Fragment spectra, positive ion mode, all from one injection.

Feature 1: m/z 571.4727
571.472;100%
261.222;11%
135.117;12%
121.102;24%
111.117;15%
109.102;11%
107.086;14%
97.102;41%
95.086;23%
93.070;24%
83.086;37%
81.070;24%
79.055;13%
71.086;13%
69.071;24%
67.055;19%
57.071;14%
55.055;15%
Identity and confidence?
Best ion formula, uncertain: C37H63O4+. Elutes at 417 s.
Peak formulas, by exact mass: 55.055: C4H7+; 57.071: C4H9+; 67.055: C5H7+; 69.071: C5H9+; 71.086: C5H11+; 79.055: C6H7+; 81.070: C6H9+; 83.086: C6H11+; 93.070: C7H9+; 95.086: C7H11+; 97.102: C7H13+; 107.086: C8H11+; 109.102: C8H13+; 111.117: C8H15+; 121.102: C9H13+; 135.117: C10H15+; 261.222: C18H29O+; 571.472: C37H63O4+ precursor

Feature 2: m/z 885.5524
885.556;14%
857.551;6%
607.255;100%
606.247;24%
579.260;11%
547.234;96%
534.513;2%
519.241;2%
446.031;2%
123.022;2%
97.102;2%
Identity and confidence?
Tentatively Pheophytin-b, C=Cc1c(C)c2cc3nc(c4c5[nH]c(cc6nc(cc1[nH]2)C(C=O)=C6CC)c(C)c5C(=O)C4C(=O)OC)C(CCC(=O)OCC=C(C)CCCC(C)CCCC(C)CCCC(C)C)C3C or a related isomer (C55H72N4O6, [M+H]+). Likely class: Tetrapyrroles and derivatives. Elutes at 439 s.
Chance of each structure for C55H72N4O6 [M+H]+: Pheophytin-b, C=Cc1c(C)c2cc3nc(c4c5[nH]c(cc6nc(cc1[nH]2)C(C=O)=C6CC)c(C)c5C(=O)C4C(=O)OC)C(CCC(=O)OCC=C(C)CCCC(C)CCCC(C)CCCC(C)C)C3C, p=67%; other, p=33%
Peak formulas, by exact mass: 547.234: C33H31N4O4+; 579.260: C34H35N4O5+; 606.247: C35H34N4O6+•; 607.255: C35H35N4O6+; 885.556: C55H73N4O6+ precursor

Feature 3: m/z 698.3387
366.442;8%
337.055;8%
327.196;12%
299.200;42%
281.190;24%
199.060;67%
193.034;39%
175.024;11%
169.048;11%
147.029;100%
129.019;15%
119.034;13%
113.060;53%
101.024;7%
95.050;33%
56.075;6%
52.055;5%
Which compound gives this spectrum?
Likely formula C34H48O14 ([M+NH4]+, ion C34H52NO14+). Elutes at 416 s.
Peak formulas, by exact mass: 95.050: C6H7O+; 101.024: C4H5O3+; 113.060: C6H9O2+; 119.034: C4H7O4+; 129.019: C5H5O4+; 147.029: C5H7O5+; 175.024: C6H7O6+; 193.034: C6H9O7+; 199.060: C9H11O5+; 281.190: C20H25O+; 299.200: C20H27O2+; 327.196: C21H27O3+; 337.055: C15H13O9+

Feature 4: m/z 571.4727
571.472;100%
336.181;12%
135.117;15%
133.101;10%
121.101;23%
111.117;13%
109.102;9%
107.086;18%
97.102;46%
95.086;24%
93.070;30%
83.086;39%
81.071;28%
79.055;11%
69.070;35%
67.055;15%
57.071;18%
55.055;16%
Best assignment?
Best ion formula, uncertain: C37H63O4+. Elutes at 413 s.
Peak formulas, by exact mass: 55.055: C4H7+; 57.071: C4H9+; 67.055: C5H7+; 69.070: C5H9+; 79.055: C6H7+; 81.071: C6H9+; 83.086: C6H11+; 93.070: C7H9+; 95.086: C7H11+; 97.102: C7H13+; 107.086: C8H11+; 109.102: C8H13+; 111.117: C8H15+; 121.101: C9H13+; 133.101: C10H13+; 135.117: C10H15+; 571.472: C37H63O4+ precursor

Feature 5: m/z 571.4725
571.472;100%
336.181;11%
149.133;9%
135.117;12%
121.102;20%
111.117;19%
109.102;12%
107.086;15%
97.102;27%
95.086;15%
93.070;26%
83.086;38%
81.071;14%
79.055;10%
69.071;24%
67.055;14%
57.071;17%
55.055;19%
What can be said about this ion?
Best ion formula, uncertain: C37H63O4+. Elutes at 415 s.
Peak formulas, by exact mass: 55.055: C4H7+; 57.071: C4H9+; 67.055: C5H7+; 69.071: C5H9+; 79.055: C6H7+; 81.071: C6H9+; 83.086: C6H11+; 93.070: C7H9+; 95.086: C7H11+; 97.102: C7H13+; 107.086: C8H11+; 109.102: C8H13+; 111.117: C8H15+; 121.102: C9H13+; 135.117: C10H15+; 149.133: C11H17+; 571.472: C37H63O4+ precursor

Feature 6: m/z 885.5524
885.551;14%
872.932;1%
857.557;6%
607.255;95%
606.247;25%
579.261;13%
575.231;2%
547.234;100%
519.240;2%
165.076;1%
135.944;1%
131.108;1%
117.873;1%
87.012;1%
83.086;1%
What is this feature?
Tentatively Pheophytin-b, C=Cc1c(C)c2cc3nc(c4c5[nH]c(cc6nc(cc1[nH]2)C(C=O)=C6CC)c(C)c5C(=O)C4C(=O)OC)C(CCC(=O)OCC=C(C)CCCC(C)CCCC(C)CCCC(C)C)C3C or a related isomer (C55H72N4O6, [M+H]+). Elutes at 441 s.
Chance of each structure for C55H72N4O6 [M+H]+: Pheophytin-b, C=Cc1c(C)c2cc3nc(c4c5[nH]c(cc6nc(cc1[nH]2)C(C=O)=C6CC)c(C)c5C(=O)C4C(=O)OC)C(CCC(=O)OCC=C(C)CCCC(C)CCCC(C)CCCC(C)C)C3C, p=67%; other, p=33%
Peak formulas, by exact mass: 547.234: C33H31N4O4+; 579.261: C34H35N4O5+; 606.247: C35H34N4O6+•; 607.255: C35H35N4O6+; 857.557: C54H73N4O5+; 885.551: C55H73N4O6+ precursor

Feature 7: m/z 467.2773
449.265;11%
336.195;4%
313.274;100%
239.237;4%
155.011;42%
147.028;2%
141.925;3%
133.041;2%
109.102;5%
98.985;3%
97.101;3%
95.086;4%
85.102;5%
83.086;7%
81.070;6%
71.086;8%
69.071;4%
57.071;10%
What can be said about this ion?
Best ion formula, uncertain: C22H44O8P+. Elutes at 430 s.
Peak formulas, by exact mass: 57.071: C4H9+; 69.071: C5H9+; 71.086: C5H11+; 81.070: C6H9+; 83.086: C6H11+; 85.102: C6H13+; 95.086: C7H11+; 109.102: C8H13+; 155.011: C3H8O5P+; 313.274: C19H37O3+; 449.265: C22H42O7P+

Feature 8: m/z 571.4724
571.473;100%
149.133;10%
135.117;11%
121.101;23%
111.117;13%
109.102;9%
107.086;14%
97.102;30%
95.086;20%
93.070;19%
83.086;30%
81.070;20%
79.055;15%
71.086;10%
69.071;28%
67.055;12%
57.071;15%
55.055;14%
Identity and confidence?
Best ion formula, uncertain: C37H63O4+. Elutes at 425 s.
Peak formulas, by exact mass: 55.055: C4H7+; 57.071: C4H9+; 67.055: C5H7+; 69.071: C5H9+; 71.086: C5H11+; 79.055: C6H7+; 81.070: C6H9+; 83.086: C6H11+; 93.070: C7H9+; 95.086: C7H11+; 97.102: C7H13+; 107.086: C8H11+; 109.102: C8H13+; 111.117: C8H15+; 121.101: C9H13+; 135.117: C10H15+; 149.133: C11H17+; 571.473: C37H63O4+ precursor

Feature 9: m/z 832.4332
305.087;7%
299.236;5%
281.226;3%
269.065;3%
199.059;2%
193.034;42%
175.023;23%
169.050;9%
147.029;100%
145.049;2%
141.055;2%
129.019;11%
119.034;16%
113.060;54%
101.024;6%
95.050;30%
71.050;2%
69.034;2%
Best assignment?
Fragments with one fitting formula: 129.019 C5H5O4+, 113.060 C6H9O2+, 101.024 C4H5O3+, 95.050 C6H7O+. Elutes at 429 s.

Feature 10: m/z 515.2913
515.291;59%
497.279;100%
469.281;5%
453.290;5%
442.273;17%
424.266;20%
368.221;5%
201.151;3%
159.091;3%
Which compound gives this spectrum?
Best ion formula, uncertain: C32H39N2O4+. Elutes at 421 s.
Peak formulas, by exact mass: 368.221: C23H30NO3+; 424.266: C30H34NO+; 442.273: C30H36NO2+; 453.290: C31H37N2O+; 497.279: C32H37N2O3+; 515.291: C32H39N2O4+ precursor

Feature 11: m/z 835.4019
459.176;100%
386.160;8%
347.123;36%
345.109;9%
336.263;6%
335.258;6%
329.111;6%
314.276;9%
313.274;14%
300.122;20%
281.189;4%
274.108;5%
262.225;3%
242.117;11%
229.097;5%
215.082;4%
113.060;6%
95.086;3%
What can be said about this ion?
Best ion formula, uncertain: C43H61O16+. The selected precursor is its M+2 isotope peak. Elutes at 417 s.

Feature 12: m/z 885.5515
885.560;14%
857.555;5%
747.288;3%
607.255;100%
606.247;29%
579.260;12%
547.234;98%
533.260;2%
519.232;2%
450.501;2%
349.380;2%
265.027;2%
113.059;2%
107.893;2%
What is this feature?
Tentatively Pheophytin-b, C=Cc1c(C)c2cc3nc(c4c5[nH]c(cc6nc(cc1[nH]2)C(C=O)=C6CC)c(C)c5C(=O)C4C(=O)OC)C(CCC(=O)OCC=C(C)CCCC(C)CCCC(C)CCCC(C)C)C3C or a related isomer (C55H72N4O6, [M+H]+). Likely class: Tetrapyrroles and derivatives. Elutes at 438 s.
Chance of each structure for C55H72N4O6 [M+H]+: Pheophytin-b, C=Cc1c(C)c2cc3nc(c4c5[nH]c(cc6nc(cc1[nH]2)C(C=O)=C6CC)c(C)c5C(=O)C4C(=O)OC)C(CCC(=O)OCC=C(C)CCCC(C)CCCC(C)CCCC(C)C)C3C, p=67%; other, p=33%
Peak formulas, by exact mass: 547.234: C33H31N4O4+; 579.260: C34H35N4O5+; 606.247: C35H34N4O6+•; 607.255: C35H35N4O6+; 857.555: C54H73N4O5+; 885.560: C55H73N4O6+ precursor

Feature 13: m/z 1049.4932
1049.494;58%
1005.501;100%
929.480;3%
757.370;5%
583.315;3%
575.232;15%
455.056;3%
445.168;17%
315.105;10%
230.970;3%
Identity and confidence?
Likely formula C51H78O21 ([M+Na]+, ion C51H78NaO21+). Elutes at 428 s.
Peak formulas, by exact mass: 315.105: C12H20NaO8+; 445.168: C18H30NaO11+; 757.370: C30H61O21+; 1005.501: C50H78NaO19+; 1049.494: C51H78NaO21+ precursor

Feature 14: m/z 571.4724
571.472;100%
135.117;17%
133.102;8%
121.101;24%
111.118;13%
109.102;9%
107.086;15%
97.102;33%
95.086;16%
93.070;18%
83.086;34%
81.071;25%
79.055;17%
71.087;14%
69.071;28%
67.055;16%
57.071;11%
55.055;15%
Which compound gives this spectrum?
Best ion formula, uncertain: C37H63O4+. Elutes at 427 s.
Peak formulas, by exact mass: 55.055: C4H7+; 57.071: C4H9+; 67.055: C5H7+; 69.071: C5H9+; 71.087: C5H11+; 79.055: C6H7+; 81.071: C6H9+; 83.086: C6H11+; 93.070: C7H9+; 95.086: C7H11+; 97.102: C7H13+; 107.086: C8H11+; 109.102: C8H13+; 111.118: C8H15+; 121.101: C9H13+; 133.102: C10H13+; 135.117: C10H15+; 571.472: C37H63O4+ precursor

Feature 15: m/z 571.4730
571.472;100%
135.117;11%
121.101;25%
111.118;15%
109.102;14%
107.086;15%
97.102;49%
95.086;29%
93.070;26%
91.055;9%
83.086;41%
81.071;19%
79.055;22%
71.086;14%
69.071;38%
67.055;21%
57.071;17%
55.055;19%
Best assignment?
Best ion formula, uncertain: C37H63O4+. Elutes at 420 s.
Peak formulas, by exact mass: 55.055: C4H7+; 57.071: C4H9+; 67.055: C5H7+; 69.071: C5H9+; 71.086: C5H11+; 79.055: C6H7+; 81.071: C6H9+; 83.086: C6H11+; 91.055: C7H7+; 93.070: C7H9+; 95.086: C7H11+; 97.102: C7H13+; 107.086: C8H11+; 109.102: C8H13+; 111.118: C8H15+; 121.101: C9H13+; 135.117: C10H15+; 571.472: C37H63O4+ precursor

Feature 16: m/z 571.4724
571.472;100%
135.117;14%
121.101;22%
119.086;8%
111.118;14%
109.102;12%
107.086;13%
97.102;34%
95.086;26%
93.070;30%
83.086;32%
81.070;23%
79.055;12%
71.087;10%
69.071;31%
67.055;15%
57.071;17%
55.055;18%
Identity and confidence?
Best ion formula, uncertain: C37H63O4+. Elutes at 426 s.
Peak formulas, by exact mass: 55.055: C4H7+; 57.071: C4H9+; 67.055: C5H7+; 69.071: C5H9+; 71.087: C5H11+; 79.055: C6H7+; 81.070: C6H9+; 83.086: C6H11+; 93.070: C7H9+; 95.086: C7H11+; 97.102: C7H13+; 107.086: C8H11+; 109.102: C8H13+; 111.118: C8H15+; 119.086: C9H11+; 121.101: C9H13+; 135.117: C10H15+; 571.472: C37H63O4+ precursor

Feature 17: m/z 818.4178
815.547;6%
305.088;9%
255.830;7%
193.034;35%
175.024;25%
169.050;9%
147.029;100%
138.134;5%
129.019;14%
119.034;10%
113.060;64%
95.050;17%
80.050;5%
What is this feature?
Fragments with one fitting formula: 129.019 C5H5O4+, 113.060 C6H9O2+, 95.050 C6H7O+, 80.050 C5H6N+. Elutes at 413 s.

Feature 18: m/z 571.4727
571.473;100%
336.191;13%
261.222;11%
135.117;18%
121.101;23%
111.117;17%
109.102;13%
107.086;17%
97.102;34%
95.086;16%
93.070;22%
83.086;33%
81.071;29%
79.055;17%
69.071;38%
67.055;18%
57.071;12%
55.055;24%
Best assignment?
Best ion formula, uncertain: C37H63O4+. Elutes at 420 s.
Peak formulas, by exact mass: 55.055: C4H7+; 57.071: C4H9+; 67.055: C5H7+; 69.071: C5H9+; 79.055: C6H7+; 81.071: C6H9+; 83.086: C6H11+; 93.070: C7H9+; 95.086: C7H11+; 97.102: C7H13+; 107.086: C8H11+; 109.102: C8H13+; 111.117: C8H15+; 121.101: C9H13+; 135.117: C10H15+; 261.222: C18H29O+; 571.473: C37H63O4+ precursor

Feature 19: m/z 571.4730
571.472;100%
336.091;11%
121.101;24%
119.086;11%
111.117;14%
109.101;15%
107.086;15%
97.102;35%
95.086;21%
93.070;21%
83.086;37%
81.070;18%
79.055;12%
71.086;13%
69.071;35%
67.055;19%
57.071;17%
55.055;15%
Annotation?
Best ion formula, uncertain: C37H63O4+. Elutes at 418 s.
Peak formulas, by exact mass: 55.055: C4H7+; 57.071: C4H9+; 67.055: C5H7+; 69.071: C5H9+; 71.086: C5H11+; 79.055: C6H7+; 81.070: C6H9+; 83.086: C6H11+; 93.070: C7H9+; 95.086: C7H11+; 97.102: C7H13+; 107.086: C8H11+; 109.101: C8H13+; 111.117: C8H15+; 119.086: C9H11+; 121.101: C9H13+; 571.472: C37H63O4+ precursor

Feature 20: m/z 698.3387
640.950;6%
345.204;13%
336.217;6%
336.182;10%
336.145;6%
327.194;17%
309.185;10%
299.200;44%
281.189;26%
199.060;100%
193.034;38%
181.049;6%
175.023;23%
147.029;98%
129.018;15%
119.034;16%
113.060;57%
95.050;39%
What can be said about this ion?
Likely formula C34H48O14 ([M+NH4]+, ion C34H52NO14+). Elutes at 414 s.
Peak formulas, by exact mass: 95.050: C6H7O+; 113.060: C6H9O2+; 119.034: C4H7O4+; 129.018: C5H5O4+; 147.029: C5H7O5+; 175.023: C6H7O6+; 181.049: C9H9O4+; 193.034: C6H9O7+; 199.060: C9H11O5+; 281.189: C20H25O+; 299.200: C20H27O2+; 309.185: C21H25O2+; 327.194: C21H27O3+; 336.145: C17H22NO6+; 336.182: C18H26NO5+; 336.217: C19H30NO4+

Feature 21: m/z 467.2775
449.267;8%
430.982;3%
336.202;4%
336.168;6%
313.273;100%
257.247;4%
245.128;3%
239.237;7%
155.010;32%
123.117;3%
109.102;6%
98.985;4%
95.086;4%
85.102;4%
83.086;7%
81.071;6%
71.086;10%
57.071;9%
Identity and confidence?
Best ion formula, uncertain: C22H44O8P+. Elutes at 419 s.
Peak formulas, by exact mass: 57.071: C4H9+; 71.086: C5H11+; 81.071: C6H9+; 83.086: C6H11+; 85.102: C6H13+; 95.086: C7H11+; 109.102: C8H13+; 155.010: C3H8O5P+; 239.237: C16H31O+; 313.273: C19H37O3+; 449.267: C22H42O7P+

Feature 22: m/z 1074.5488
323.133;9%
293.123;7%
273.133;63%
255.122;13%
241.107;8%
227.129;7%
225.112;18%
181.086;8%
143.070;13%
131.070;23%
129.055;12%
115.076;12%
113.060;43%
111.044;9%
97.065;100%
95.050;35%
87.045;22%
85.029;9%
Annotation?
Tentatively COC1CC(OC2CCC3(C)C(=CCC4C(=O)C(c5ccoc5C)CCC43)C2)OC(C)C1OC1CC(O)C(OC2CC(OC)C(OC3OC(CO)C(OC4OC(CO)C(O)C(O)C4O)C(O)C3O)C(C)O2)C(C)O1 or a related isomer (C52H80O22, [M+NH4]+). Elutes at 416 s.
Peak formulas, by exact mass: 85.029: C4H5O2+; 87.045: C4H7O2+; 95.050: C6H7O+; 97.065: C6H9O+; 111.044: C6H7O2+; 113.060: C6H9O2+; 115.076: C6H11O2+; 129.055: C6H9O3+; 131.070: C6H11O3+; 143.070: C7H11O3+; 181.086: C10H13O3+; 225.112: C12H17O4+; 227.129: C12H19O4+; 241.107: C12H17O5+; 255.122: C13H19O5+; 273.133: C13H21O6+; 293.123: C12H21O8+; 323.133: C13H23O9+

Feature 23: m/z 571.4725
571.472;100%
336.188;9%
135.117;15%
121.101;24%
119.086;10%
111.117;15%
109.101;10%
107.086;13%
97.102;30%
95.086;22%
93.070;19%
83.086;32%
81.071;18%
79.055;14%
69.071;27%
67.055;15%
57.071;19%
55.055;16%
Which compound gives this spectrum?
Best ion formula, uncertain: C37H63O4+. Elutes at 423 s.
Peak formulas, by exact mass: 55.055: C4H7+; 57.071: C4H9+; 67.055: C5H7+; 69.071: C5H9+; 79.055: C6H7+; 81.071: C6H9+; 83.086: C6H11+; 93.070: C7H9+; 95.086: C7H11+; 97.102: C7H13+; 107.086: C8H11+; 109.101: C8H13+; 111.117: C8H15+; 119.086: C9H11+; 121.101: C9H13+; 135.117: C10H15+; 571.472: C37H63O4+ precursor

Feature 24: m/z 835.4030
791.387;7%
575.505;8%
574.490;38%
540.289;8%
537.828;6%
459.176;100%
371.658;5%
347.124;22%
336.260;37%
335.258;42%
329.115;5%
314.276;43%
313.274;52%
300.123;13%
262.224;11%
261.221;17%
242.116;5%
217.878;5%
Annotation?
Best ion formula, uncertain: C43H61O16+. The selected precursor is its M+2 isotope peak. Elutes at 418 s.

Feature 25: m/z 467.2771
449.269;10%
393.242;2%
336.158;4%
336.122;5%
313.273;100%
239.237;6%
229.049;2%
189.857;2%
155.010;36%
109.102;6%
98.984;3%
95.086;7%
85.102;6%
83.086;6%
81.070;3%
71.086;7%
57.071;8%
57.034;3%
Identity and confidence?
Best ion formula, uncertain: C22H44O8P+. Elutes at 428 s.
Peak formulas, by exact mass: 57.071: C4H9+; 71.086: C5H11+; 83.086: C6H11+; 85.102: C6H13+; 95.086: C7H11+; 109.102: C8H13+; 155.010: C3H8O5P+; 239.237: C16H31O+; 313.273: C19H37O3+; 449.269: C22H42O7P+

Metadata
Source: Huernia zebrina
Instrument: Orbitrap Fusion
Setting: botanical garden, adult live plants
Material: leaf
Study: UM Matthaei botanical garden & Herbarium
